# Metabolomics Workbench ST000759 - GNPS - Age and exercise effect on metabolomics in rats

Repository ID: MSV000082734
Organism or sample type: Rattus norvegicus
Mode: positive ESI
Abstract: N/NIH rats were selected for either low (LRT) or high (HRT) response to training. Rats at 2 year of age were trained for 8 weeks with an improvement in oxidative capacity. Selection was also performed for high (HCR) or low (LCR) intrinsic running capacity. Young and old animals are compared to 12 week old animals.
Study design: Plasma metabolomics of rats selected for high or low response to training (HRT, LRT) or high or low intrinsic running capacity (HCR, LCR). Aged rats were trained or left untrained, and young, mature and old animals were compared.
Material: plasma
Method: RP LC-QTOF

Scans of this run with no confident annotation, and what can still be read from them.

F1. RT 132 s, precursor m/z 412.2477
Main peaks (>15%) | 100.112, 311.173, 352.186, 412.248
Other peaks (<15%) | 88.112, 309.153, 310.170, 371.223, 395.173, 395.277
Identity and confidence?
Low-mass fragments fit 100.112 C6H14N+, 88.112 C5H14N+. Formula: undetermined. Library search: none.

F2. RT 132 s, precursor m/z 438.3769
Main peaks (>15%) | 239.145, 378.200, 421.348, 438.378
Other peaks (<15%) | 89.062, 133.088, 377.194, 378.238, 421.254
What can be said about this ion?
The ion is C23H52NO6+. This scan alone may not settle the call.

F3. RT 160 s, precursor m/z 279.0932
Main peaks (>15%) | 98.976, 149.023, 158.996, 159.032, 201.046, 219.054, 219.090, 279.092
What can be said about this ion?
Likely metal adduct ion. (p = 0.62)

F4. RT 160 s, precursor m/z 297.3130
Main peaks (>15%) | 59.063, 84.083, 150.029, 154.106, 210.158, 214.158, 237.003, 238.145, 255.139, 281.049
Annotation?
Formula: undetermined. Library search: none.

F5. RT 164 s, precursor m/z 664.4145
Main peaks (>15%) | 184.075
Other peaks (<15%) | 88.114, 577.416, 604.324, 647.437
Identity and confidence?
A weak lead: PS 27:1, C33H62NO10P, [M+H]+. (p = 0.61).
Peaks:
184.075 = C12H10NO+

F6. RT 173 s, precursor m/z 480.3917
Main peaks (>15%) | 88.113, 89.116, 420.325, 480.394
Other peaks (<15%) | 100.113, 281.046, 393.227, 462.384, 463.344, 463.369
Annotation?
Losses from the precursor: H2O to 462.384. Low-mass fragments fit 88.113 C5H14N+. Formula: undetermined. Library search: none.

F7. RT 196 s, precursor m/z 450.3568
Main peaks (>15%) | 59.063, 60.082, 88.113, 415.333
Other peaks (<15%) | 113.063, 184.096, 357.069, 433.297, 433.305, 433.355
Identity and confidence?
Low-mass fragments fit 88.113 C5H14N+, 60.082 C3H10N+. Formula: undetermined. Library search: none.

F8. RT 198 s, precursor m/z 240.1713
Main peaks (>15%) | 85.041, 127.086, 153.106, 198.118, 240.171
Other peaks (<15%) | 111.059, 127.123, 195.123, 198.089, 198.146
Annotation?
Low-mass fragments fit 127.123 C7H15N2+. Formula: undetermined. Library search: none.

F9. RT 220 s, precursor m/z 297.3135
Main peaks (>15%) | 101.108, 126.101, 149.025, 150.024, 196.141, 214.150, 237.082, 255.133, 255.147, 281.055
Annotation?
Formula: undetermined. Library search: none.

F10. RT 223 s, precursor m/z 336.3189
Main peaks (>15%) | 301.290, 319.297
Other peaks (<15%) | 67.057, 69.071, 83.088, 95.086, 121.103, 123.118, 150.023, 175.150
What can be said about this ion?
Low-mass fragments fit 123.118 C9H15+, 95.086 C7H11+, 69.071 C5H9+. Formula: undetermined. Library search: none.

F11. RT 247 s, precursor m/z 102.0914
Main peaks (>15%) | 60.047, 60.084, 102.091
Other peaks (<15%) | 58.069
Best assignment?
Best ion formula, uncertain: C5H12NO+.

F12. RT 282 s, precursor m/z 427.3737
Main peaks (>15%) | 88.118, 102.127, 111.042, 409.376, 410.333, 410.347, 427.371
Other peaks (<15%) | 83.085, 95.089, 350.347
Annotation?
Losses from the precursor: NH3 to 410.347. Low-mass fragments fit 102.127 C6H16N+, 83.085 C6H11+. Formula: undetermined. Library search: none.

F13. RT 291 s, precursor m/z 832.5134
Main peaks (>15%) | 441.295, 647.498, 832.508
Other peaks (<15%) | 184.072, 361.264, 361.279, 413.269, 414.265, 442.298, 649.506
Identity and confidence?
The ion is C46H75NO10P+.

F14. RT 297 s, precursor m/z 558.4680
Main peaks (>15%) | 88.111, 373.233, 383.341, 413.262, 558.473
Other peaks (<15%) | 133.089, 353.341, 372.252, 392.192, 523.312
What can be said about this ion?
Low-mass fragments fit 88.111 C5H14N+. Formula: undetermined. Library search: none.

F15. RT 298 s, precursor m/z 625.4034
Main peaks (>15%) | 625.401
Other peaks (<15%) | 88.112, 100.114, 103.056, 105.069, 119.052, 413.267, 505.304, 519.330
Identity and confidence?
Low-mass fragments fit 105.069 C8H9+, 88.112 C5H14N+. Formula: undetermined. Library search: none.

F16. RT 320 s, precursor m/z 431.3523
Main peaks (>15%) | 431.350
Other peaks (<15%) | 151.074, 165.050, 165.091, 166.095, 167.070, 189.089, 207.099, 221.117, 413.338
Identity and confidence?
Formula: undetermined. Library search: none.

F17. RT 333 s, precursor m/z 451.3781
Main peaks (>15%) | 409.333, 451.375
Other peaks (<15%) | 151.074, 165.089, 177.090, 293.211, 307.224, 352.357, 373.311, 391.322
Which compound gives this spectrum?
Losses from the precursor: C3H6 to 409.333. Formula candidates: C28H51O4+ (score 0.31, explains 56%). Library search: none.

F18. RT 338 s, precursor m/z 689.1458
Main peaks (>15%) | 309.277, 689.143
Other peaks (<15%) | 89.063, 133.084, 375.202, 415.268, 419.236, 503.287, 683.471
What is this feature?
Formula: undetermined. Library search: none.

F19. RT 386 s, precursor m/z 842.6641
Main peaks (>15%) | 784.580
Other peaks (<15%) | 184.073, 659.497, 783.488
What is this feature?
Likely formula C48H92NO8P ([M+H]+, ion C48H93NO8P+). (p = 0.88).
Peaks:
184.073 = C5H15NO4P+
659.497 = C37H72O7P+
784.580 = C44H83NO8P+ (C4H10 lost)

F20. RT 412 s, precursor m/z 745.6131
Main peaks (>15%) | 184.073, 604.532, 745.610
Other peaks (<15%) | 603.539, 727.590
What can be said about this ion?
Formula candidates: C42H86N2O6P+ (score 0.12, explains 100%). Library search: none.

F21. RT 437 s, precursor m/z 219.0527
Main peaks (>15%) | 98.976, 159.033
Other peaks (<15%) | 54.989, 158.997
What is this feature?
Likely metal adduct ion. (p = 0.60)

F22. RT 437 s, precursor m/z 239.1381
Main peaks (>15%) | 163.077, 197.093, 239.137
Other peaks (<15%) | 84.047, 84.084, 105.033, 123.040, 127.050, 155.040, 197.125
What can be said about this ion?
Losses from the precursor: C3H6 to 197.093. Low-mass fragments fit 127.050 C5H7N2O2+. Formula: undetermined. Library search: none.

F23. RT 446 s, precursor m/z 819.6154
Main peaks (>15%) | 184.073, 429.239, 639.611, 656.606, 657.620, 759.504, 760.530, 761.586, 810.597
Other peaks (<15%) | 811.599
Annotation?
Best ion formula, uncertain: C44H88N2O9P+. (p = 0.54).
Peaks:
184.073 = C5H15NO4P+
656.606 = C40H83NO3P+

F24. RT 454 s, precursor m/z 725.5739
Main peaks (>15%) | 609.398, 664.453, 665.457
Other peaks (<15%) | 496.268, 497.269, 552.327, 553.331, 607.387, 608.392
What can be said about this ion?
Best ion formula, uncertain: C45H77N2O5+. Another ion of the same compound would help confirm this. Some main peaks are unassigned, so the spectrum may be mixed.

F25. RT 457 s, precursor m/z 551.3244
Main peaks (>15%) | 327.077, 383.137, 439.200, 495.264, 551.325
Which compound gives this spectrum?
Likely formula C34H47O4P ([M+H]+, ion C34H48O4P+). (p = 0.75).
Peaks:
327.077 = C18H16O4P+
439.200 = C26H32O4P+
495.264 = C30H40O4P+ (C4H8 lost)
551.325 = precursor
Possible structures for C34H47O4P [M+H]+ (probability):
0.28 bis(2,4-ditert-butylphenyl) phenyl phosphate, CC(C)(C)c1ccc(OP(=O)(Oc2ccccc2)Oc2ccc(C(C)(C)C)cc2C(C)(C)C)c(C(C)(C)C)c1
0.03 CC(C)(C)c1ccc(OP(=O)(Oc2ccc(C(C)(C)C)cc2)Oc2ccc(C(C)(C)C)cc2C(C)(C)C)cc1 (in silico)
0.69 something else

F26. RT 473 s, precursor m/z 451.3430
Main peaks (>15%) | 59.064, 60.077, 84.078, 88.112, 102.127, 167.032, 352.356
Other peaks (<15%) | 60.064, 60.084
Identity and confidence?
Low-mass fragments fit 102.127 C6H16N+, 88.112 C5H14N+. Formula: undetermined. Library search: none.

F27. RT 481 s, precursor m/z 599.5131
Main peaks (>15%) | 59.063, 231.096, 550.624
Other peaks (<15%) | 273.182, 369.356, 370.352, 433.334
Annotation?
Best ion formula, uncertain: C38H72KO2+. Another ion of the same compound would help confirm this.

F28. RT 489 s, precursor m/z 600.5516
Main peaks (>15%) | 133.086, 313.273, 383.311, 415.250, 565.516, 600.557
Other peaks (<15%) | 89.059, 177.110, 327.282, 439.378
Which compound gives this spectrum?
The ion is C36H74NO5+. This scan alone may not settle the call.

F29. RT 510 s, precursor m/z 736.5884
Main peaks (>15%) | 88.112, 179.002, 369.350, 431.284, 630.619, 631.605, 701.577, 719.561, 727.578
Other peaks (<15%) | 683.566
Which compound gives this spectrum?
Best ion formula, uncertain: C47H78NO5+. (p = 0.62).
Peaks:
369.350 = C27H45+
631.605 = C45H77N+•
683.566 = C47H73NO2+•
701.577 = C47H75NO3+•
719.561 = C47H75O5+ (NH3 lost)

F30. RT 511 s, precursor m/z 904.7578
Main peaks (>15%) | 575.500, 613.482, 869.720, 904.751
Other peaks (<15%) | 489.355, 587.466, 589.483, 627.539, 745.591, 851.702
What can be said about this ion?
The ion is C55H102NO8+. Class: Glycerolipids. (p = 0.98).
Peaks:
489.355 = C30H49O5+
575.500 = C37H67O4+
587.466 = C37H63O5+
589.483 = C37H65O5+
869.720 = C55H97O7+ (H2O + NH3 lost)
904.751 = precursor
